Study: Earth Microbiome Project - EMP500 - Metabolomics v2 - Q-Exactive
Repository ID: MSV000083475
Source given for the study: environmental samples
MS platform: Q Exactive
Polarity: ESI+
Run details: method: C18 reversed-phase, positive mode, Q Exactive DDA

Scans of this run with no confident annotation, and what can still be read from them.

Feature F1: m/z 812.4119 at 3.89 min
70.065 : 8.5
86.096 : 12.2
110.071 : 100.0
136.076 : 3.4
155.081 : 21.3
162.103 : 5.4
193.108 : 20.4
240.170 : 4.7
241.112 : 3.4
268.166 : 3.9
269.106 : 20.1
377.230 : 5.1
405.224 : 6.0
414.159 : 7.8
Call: By mass alone: 162.103 C9H12N3+, 155.081 C7H11N2O2+, 110.071 C5H8N3+, 86.096 C5H12N+, 70.065 C4H8N+. Formula: undetermined. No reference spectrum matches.

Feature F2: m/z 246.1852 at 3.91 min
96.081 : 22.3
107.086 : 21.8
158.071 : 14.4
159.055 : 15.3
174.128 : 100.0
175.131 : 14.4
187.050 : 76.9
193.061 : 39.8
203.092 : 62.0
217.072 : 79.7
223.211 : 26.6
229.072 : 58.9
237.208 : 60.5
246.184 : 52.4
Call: By mass alone: 174.128 C12H16N+, 107.086 C8H11+, 96.081 C6H10N+. Formula: undetermined. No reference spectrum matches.

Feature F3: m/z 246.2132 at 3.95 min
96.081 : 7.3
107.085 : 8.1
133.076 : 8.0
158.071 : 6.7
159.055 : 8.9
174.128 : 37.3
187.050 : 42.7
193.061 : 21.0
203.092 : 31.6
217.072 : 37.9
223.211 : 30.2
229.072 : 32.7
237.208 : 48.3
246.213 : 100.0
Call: Formula: undetermined. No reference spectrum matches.

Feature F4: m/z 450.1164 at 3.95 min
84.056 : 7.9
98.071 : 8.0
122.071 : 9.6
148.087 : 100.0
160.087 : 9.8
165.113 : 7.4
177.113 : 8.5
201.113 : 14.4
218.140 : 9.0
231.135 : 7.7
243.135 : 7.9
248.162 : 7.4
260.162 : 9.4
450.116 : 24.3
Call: By mass alone: 165.113 C8H13N4+, 160.087 C9H10N3+, 148.087 C8H10N3+, 122.071 C6H8N3+, 98.071 C4H8N3+, 84.056 C3H6N3+. Formula: undetermined. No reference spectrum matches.

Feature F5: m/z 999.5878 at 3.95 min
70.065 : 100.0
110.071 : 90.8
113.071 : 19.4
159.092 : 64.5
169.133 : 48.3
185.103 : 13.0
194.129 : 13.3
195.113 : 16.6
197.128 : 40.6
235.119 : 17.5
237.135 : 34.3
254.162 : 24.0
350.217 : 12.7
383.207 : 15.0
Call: Best ion formula, uncertain: C52H80N8NaO10+. Another ion of the same compound would help confirm this.
Assigned peaks: 70.065 = C4H8N+ | 110.071 = C5H8N3+ | 113.071 = C5H9N2O+ | 159.092 = C10H11N2+ | 169.133 = C9H17N2O+ | 185.103 = C7H13N4O2+ | 194.129 = C10H16N3O+ | 195.113 = C10H15N2O2+ | 197.128 = C10H17N2O2+ | 235.119 = C11H15N4O2+ | 237.135 = C11H17N4O2+

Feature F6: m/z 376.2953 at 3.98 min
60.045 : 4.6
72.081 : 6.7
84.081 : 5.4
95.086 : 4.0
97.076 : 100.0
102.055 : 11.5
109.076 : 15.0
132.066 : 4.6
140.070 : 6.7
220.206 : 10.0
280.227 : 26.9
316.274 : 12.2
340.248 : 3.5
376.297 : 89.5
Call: Best ion formula, uncertain: C22H38N3O2+.
Assigned peaks: 60.045 = C2H6NO+ | 72.081 = C4H10N+ | 84.081 = C5H10N+ | 95.086 = C7H11+ | 97.076 = C5H9N2+ | 102.055 = C4H8NO2+ | 109.076 = C6H9N2+ | 140.070 = C7H10NO2+ | 220.206 = C15H26N+ loss of C7H12N2O2 | 280.227 = C17H30NO2+ loss of C5H8N2 | 316.274 = C20H34N3+ loss of C2H4O2 | 376.297 = precursor

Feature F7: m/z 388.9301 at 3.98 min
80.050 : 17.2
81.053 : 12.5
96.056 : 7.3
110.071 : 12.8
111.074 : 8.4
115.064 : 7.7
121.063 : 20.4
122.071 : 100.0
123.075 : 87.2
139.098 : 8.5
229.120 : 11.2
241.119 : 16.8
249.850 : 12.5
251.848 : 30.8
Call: By mass alone: 139.098 C6H11N4+, 122.071 C6H8N3+, 110.071 C5H8N3+, 96.056 C4H6N3+, 80.050 C5H6N+. Formula: undetermined. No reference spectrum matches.

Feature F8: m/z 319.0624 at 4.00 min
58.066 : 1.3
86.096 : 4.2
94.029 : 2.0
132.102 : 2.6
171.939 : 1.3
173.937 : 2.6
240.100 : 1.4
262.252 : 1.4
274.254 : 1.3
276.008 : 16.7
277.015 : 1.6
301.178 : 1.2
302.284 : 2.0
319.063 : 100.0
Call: By mass alone: 94.029 C5H4NO+, 86.096 C5H12N+, 58.066 C3H8N+. Formula candidates: C19H12ClN2O+ (55% of fragment height). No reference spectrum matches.

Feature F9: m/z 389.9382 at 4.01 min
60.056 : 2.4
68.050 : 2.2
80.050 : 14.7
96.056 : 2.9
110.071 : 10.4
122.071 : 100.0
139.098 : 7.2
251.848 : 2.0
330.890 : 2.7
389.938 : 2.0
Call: By mass alone: 139.098 C6H11N4+, 122.071 C6H8N3+, 110.071 C5H8N3+, 80.050 C5H6N+. Formula candidates: C11H9BrN3O6S+ (85% of fragment height). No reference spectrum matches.

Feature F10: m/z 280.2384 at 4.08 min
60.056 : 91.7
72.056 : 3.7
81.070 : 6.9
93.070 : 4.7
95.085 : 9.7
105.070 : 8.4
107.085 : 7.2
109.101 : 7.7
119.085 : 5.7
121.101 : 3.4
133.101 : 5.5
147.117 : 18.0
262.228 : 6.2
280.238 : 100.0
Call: Formula candidates: C16H30N3O+ (100% of fragment height). The first would be C16H29N3O as [M+H]+. Assuming C16H30N3O+: fragments: 262.228 C16H28N3+, 147.117 C11H15+, 133.101 C10H13+, 119.085 C9H11+, 109.101 C8H13+, 107.085 C8H11+, 105.070 C8H9+, 95.085 C7H11+, 93.070 C7H9+, 81.070 C6H9+. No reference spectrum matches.

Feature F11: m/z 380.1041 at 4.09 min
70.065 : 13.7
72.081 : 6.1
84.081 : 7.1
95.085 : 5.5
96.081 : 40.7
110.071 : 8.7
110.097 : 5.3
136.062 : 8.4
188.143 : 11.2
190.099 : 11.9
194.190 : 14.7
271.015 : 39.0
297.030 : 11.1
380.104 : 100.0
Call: By mass alone: 136.062 C5H6N5+, 110.097 C7H12N+, 110.071 C5H8N3+, 96.081 C6H10N+, 95.085 C7H11+, 84.081 C5H10N+, 72.081 C4H10N+, 70.065 C4H8N+. Formula: undetermined. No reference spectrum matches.

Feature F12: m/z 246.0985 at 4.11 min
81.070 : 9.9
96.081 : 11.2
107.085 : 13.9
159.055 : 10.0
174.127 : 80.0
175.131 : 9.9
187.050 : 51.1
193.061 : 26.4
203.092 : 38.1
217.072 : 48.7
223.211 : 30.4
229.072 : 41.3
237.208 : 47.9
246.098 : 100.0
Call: Ion C11H12N5O2+, likely [M+H]+ of C11H11N5O2; structure open.
Assigned peaks: 81.070 = C6H9+ loss of C5H3N5O2 | 107.085 = C8H11+ loss of C3HN5O2 | 159.055 = C9H7N2O+ loss of C2H5N3O | 187.050 = C10H7N2O2+ loss of CH5N3 | 203.092 = C10H11N4O+ loss of HNCO | 217.072 = C10H9N4O2+ loss of CH3N | 229.072 = C11H9N4O2+ loss of NH3 | 246.098 = precursor
Possible structures for C11H11N5O2 [M+H]+ (probability): N=C1NC(=O)C(=C2CCNC(=O)c3[nH]ccc32)N1: 0.23 | NC1=NC(=C2CNC(=O)c3[nH]ccc3C2)C(=O)N1: 0.04 | not listed: 0.73

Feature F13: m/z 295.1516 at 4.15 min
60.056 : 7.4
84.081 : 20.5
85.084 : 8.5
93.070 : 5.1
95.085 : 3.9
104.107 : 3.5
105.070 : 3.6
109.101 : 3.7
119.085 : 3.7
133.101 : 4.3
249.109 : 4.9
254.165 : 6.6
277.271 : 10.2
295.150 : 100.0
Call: Neutral losses: C2H6O to 249.109. By mass alone: 133.101 C10H13+, 119.085 C9H11+, 109.101 C8H13+, 105.070 C8H9+, 104.107 C5H14NO+, 95.085 C7H11+, 93.070 C7H9+, 84.081 C5H10N+. Formula: undetermined. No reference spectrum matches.

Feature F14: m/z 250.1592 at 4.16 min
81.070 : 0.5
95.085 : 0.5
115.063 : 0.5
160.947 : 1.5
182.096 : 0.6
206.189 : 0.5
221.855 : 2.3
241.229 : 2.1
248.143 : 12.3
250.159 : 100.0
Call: Best ion formula, uncertain: C18H20N+. This scan alone may not settle the call.

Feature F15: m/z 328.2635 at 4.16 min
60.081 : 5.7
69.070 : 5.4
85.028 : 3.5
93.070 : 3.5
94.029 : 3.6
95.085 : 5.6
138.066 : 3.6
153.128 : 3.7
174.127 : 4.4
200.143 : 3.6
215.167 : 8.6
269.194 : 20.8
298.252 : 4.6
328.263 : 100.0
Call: Neutral losses: CH2O to 298.252. By mass alone: 174.127 C12H16N+, 153.128 C10H17O+, 95.085 C7H11+, 94.029 C5H4NO+, 93.070 C7H9+, 85.028 C4H5O2+, 69.070 C5H9+, 60.081 C3H10N+. Formula: undetermined. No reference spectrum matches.
